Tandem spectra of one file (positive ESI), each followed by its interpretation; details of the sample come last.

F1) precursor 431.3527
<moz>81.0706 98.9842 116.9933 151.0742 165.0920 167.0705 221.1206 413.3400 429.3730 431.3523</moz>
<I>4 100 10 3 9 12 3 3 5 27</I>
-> Best ion formula, uncertain: C28H47O3+. A better scan would help confirm this. Some main peaks are unassigned, so the spectrum may be mixed. Retention 499 s.

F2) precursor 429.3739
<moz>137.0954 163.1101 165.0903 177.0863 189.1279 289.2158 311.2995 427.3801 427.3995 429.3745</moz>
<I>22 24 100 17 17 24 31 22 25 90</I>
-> Best ion formula, uncertain: C29H49O2+. (p = 0.73). Retention 492 s.
Assigned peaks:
  m/z 429.3745 precursor
  m/z 289.2158 C19H29O2+
  m/z 189.1279 C13H17O+
  m/z 165.0903 C10H13O2+
  m/z 137.0954 C9H13O+

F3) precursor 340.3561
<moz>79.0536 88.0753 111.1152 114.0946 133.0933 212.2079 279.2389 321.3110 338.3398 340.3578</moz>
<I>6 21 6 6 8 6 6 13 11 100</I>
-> The ion is C22H46NO+. A better scan would help confirm this. Retention 490 s.

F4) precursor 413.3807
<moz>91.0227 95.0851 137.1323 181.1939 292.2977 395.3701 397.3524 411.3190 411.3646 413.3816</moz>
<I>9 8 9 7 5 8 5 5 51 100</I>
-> Best ion formula, uncertain: C26H53OS+. Retention 509 s.

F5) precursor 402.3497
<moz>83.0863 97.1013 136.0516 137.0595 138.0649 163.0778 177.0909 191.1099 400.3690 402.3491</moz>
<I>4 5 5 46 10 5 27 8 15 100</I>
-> Small ions: 97.1013 C7H13+, 83.0863 C6H11+. Retention 509 s.

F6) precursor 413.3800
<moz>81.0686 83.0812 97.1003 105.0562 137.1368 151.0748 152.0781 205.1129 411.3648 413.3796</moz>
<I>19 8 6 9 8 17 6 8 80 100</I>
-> Small ions: 97.1003 C7H13+. Retention 505 s.

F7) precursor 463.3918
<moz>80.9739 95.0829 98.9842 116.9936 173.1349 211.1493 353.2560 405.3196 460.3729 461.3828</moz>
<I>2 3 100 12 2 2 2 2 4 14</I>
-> Best ion formula, uncertain: C26H56O4P+. A better scan would help confirm this. (p = 0.66). Retention 501 s.
Assigned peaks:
  m/z 98.9842 H4O4P+

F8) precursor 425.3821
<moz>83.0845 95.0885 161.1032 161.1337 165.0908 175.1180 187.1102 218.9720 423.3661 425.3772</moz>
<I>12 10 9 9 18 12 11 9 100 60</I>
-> Small ions: 83.0845 C6H11+. Retention 505 s.

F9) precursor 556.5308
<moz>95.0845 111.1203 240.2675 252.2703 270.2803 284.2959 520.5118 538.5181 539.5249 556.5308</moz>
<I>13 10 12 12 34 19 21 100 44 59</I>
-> C34H70NO4+; most likely C34H69NO4 as [M+H]+. No structure assigned. Class: Sphingolipids. (p = 0.99). Retention 495 s.
Assigned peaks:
  m/z 556.5308 precursor
  m/z 538.5181 C34H68NO3+ loss of H2O
  m/z 520.5118 C34H66NO2+ loss of 2 H2O
  m/z 284.2959 C18H38NO+
  m/z 270.2803 C17H36NO+
  m/z 240.2675 C16H34N+
  m/z 95.0845 C7H11+

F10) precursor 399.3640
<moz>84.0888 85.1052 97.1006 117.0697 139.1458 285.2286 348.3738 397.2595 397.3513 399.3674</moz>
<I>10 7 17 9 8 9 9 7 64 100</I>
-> Small ions: 117.0697 C9H9+, 97.1006 C7H13+. Retention 498 s.

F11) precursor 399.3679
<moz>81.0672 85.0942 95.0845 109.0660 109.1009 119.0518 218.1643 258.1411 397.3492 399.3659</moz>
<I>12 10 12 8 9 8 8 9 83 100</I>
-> Small ions: 109.1009 C8H13+. Retention 495 s.

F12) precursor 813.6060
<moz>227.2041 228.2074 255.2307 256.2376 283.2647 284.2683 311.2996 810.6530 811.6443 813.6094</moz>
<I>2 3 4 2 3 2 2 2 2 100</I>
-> Best ion formula, uncertain: C44H86NaO11+. Another ion of the same compound would help confirm this. Retention 511 s.

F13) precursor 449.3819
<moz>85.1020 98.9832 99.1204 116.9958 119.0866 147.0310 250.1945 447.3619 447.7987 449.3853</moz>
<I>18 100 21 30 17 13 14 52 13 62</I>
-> Small ions: 85.1020 C6H13+. Retention 509 s.

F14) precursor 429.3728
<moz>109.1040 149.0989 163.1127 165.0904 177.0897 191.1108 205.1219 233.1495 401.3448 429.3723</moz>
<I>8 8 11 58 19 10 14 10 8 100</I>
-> The ion is C29H49O2+. Retention 494 s.

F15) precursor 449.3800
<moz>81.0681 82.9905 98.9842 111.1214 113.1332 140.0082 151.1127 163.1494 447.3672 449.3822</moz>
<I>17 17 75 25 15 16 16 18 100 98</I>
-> Small ions: 151.1127 C10H15O+, 113.1332 C8H17+. Retention 510 s.

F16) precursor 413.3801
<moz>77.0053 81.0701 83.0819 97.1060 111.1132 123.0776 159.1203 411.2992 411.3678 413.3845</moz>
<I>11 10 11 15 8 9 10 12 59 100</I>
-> Small ions: 81.0701 C6H9+. Retention 509 s.

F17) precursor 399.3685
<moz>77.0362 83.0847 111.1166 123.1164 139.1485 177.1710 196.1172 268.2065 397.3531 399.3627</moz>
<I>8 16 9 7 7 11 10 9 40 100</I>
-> Small ions: 139.1485 C10H19+, 123.1164 C9H15+, 111.1166 C8H15+, 83.0847 C6H11+. Retention 496 s.

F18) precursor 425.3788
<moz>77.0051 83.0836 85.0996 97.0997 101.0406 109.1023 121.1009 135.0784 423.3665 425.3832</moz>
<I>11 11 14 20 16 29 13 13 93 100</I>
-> Small ions: 121.1009 C9H13+. Retention 504 s.

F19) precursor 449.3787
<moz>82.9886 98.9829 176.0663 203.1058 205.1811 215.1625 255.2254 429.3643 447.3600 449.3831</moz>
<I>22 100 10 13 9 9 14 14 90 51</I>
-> No annotation. Retention 507 s.

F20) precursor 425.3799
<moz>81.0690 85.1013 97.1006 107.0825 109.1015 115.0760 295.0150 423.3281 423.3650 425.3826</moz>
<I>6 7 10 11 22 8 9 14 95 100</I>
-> Small ions: 115.0760 C6H11O2+, 109.1015 C8H13+, 97.1006 C7H13+, 85.1013 C6H13+, 81.0690 C6H9+. Retention 510 s.

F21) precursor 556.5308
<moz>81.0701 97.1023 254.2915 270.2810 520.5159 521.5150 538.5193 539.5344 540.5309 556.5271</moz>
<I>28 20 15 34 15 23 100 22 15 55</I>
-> C34H70NO4+; most likely C34H69NO4 as [M+H]+. No structure assigned. Class: Sphingolipids. (p = 0.89). Retention 496 s.
Assigned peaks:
  m/z 556.5271 precursor
  m/z 538.5193 C34H68NO3+ loss of H2O
  m/z 81.0701 C6H9+

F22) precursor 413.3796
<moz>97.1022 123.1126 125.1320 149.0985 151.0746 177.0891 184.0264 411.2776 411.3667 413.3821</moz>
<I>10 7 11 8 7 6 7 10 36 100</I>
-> Small ions: 125.1320 C9H17+. Retention 510 s.

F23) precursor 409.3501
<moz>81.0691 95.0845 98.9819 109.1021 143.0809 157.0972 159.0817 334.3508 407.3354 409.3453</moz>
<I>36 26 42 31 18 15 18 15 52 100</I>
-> Small ions: 143.0809 C6H11N2O2+, 109.1021 C8H13+, 81.0691 C6H9+. Retention 491 s.

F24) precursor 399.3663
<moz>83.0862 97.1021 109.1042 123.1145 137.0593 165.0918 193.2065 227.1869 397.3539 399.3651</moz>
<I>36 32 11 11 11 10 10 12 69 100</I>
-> Small ions: 165.0918 C10H13O2+, 97.1021 C7H13+, 83.0862 C6H11+. Retention 491 s.

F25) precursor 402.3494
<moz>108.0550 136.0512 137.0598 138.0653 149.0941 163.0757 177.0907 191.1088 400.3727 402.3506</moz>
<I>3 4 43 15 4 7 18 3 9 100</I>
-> Small ions: 108.0550 C5H6N3+. Retention 510 s.

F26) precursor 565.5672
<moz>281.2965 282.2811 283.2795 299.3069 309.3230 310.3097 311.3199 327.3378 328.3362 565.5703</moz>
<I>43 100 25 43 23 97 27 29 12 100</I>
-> The ion is C36H73N2O2+. (p = 1.00). Retention 488 s.
Assigned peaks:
  m/z 565.5703 precursor
  m/z 327.3378 C20H43N2O+
  m/z 310.3097 C20H40NO+
  m/z 299.3069 C18H39N2O+
  m/z 281.2965 C18H37N2+

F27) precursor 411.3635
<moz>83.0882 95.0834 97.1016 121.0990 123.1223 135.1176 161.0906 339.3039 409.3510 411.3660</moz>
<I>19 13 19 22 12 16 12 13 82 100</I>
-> Small ions: 135.1176 C10H15+, 97.1016 C7H13+. Retention 503 s.

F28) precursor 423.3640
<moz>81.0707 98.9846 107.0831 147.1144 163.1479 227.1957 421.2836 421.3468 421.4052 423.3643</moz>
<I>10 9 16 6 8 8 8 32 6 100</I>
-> Small ions: 163.1479 C12H19+, 81.0707 C6H9+. Retention 506 s.

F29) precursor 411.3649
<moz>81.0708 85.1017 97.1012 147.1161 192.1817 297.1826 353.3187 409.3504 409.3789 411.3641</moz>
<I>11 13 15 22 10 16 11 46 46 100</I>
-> Small ions: 147.1161 C11H15+, 97.1012 C7H13+, 85.1017 C6H13+, 81.0708 C6H9+. Retention 504 s.

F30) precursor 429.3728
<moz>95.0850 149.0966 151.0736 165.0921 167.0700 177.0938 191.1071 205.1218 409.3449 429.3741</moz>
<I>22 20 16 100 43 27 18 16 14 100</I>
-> The ion is C29H49O2+. Retention 496 s.

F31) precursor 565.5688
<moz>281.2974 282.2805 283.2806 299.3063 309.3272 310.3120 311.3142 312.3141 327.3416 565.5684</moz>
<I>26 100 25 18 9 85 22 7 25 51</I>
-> Likely N-[2-(hexadecanoylamino)ethyl]octadecanamide, CCCCCCCCCCCCCCCCCC(=O)NCCNC(=O)CCCCCCCCCCCCCCC or a close isomer (C36H72N2O2, [M+H]+). (p = 0.71). Retention 487 s.
Assigned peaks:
  m/z 565.5684 precursor
  m/z 310.3120 C20H40NO+
  m/z 309.3272 C20H41N2+
  m/z 299.3063 C18H39N2O+
  m/z 282.2805 C18H36NO+
Possible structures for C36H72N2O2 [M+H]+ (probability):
  N-[2-(hexadecanoylamino)ethyl]octadecanamide, CCCCCCCCCCCCCCCCCC(=O)NCCNC(=O)CCCCCCCCCCCCCCC 0.71
  none of these 0.29

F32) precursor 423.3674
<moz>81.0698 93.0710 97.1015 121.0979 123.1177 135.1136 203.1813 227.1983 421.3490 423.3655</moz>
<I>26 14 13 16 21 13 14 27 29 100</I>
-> Small ions: 123.1177 C9H15+, 97.1015 C7H13+, 81.0698 C6H9+. Retention 503 s.

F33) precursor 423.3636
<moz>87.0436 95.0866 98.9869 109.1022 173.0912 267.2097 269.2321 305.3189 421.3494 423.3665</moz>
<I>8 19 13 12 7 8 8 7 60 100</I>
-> Small ions: 87.0436 C4H7O2+. Retention 503 s.

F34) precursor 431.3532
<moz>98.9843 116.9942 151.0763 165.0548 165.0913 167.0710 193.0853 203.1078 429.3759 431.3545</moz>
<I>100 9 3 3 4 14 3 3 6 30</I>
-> Best ion formula, uncertain: C28H47O3+. A better scan would help confirm this. Some main peaks are unassigned, so the spectrum may be mixed. Retention 498 s.

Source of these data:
Organism: Homo sapiens
Instrument: maXis
Sample metadata: method: RP C18 LC-MS/MS positive, maXis qTOF; extract: 90% ethanol; material: feces (swab extract)
Title: AMG 500 antibiotics 09222016
